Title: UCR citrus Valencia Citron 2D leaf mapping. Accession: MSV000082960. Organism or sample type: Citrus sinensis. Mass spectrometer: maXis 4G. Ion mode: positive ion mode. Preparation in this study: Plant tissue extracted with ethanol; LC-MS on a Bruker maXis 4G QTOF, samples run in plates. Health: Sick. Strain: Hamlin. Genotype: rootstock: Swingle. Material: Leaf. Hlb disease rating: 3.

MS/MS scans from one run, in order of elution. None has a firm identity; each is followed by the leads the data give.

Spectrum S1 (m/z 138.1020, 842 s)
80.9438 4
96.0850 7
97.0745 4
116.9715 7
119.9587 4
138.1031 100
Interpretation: Best ion formula, uncertain: C7H12N3+. A better scan would help confirm this.

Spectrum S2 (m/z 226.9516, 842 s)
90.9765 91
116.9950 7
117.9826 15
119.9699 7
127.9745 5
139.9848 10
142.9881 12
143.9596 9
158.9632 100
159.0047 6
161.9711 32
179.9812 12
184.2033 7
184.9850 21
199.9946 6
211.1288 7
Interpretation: Likely inorganic or metal-containing ion.

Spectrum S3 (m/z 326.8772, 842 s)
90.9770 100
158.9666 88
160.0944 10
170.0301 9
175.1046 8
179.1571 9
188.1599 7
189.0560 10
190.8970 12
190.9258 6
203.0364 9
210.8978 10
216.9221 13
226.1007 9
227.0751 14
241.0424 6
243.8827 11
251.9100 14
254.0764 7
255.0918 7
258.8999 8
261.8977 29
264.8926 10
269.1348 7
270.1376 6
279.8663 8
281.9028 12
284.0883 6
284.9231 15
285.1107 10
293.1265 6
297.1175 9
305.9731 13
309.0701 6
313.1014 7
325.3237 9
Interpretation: Reads as salt cluster ion (C2H4O4Cl2F3Na3K+). A better scan would help confirm this.
